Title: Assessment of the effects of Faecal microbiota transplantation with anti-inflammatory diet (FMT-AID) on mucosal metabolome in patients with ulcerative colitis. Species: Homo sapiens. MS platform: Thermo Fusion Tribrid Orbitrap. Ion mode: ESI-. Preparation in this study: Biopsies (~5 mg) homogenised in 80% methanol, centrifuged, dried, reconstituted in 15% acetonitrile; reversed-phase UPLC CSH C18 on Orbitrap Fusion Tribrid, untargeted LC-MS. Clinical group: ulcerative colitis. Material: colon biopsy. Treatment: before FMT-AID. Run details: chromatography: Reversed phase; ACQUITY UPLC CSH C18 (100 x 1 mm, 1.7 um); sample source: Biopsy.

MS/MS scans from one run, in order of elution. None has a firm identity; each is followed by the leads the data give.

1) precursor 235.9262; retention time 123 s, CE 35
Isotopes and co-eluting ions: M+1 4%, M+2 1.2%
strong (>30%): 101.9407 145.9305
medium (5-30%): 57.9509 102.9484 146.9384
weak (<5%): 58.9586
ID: Likely inorganic or metal-containing ion.

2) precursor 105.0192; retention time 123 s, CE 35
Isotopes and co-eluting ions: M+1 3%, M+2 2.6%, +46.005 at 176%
strong (>30%): 75.0085 [C2H3O3- loss of CH2O] 105.0191 [C3H5O4- (precursor)]
medium (5-30%): 59.0137 [C2H3O2- loss of CH2O2] 73.9622
ID: Ion formula probably C3H5O4-.

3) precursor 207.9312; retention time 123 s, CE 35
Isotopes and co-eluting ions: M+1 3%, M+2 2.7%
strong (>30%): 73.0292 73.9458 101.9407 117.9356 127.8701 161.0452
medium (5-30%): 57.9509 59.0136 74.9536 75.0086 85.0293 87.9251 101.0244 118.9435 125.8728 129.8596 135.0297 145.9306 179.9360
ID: Likely inorganic or metal-containing ion.

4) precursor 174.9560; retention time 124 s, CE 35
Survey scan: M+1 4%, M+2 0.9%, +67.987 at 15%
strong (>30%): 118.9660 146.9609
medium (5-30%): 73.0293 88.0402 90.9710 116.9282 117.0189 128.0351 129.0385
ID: Likely inorganic or metal-containing ion.

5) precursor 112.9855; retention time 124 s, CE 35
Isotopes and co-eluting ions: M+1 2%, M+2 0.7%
strong (>30%): 68.9954 [CF3- loss of CO2]
medium (5-30%): 69.0343 84.9906 [CF3O- loss of CO] 112.9853 [C2F3O2- (precursor)]
ID: Likely Trifluoroacetic acid, O=C(O)C(F)(F)F (C2HF3O2, [M-H]-).
Chance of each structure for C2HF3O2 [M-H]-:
- Trifluoroacetic acid, O=C(O)C(F)(F)F (81%)
- not listed (19%)

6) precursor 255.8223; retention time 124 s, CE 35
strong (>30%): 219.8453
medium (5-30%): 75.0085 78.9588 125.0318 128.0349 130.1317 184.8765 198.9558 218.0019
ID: Likely inorganic or metal-containing ion. A better scan would help confirm this.

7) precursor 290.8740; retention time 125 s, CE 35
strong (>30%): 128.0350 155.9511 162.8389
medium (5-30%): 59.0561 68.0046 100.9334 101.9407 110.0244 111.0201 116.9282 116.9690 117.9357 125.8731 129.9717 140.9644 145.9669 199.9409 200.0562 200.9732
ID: Likely inorganic or metal-containing ion. The spectrum may be mixed.

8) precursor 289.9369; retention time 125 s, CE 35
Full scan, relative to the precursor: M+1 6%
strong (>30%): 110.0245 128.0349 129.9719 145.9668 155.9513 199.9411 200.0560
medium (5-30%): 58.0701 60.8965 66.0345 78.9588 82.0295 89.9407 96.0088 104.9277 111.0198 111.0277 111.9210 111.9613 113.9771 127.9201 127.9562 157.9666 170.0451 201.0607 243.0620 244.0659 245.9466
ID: Probably not a sample metabolite as such: iron adduct ion, FeC7H6O9-.
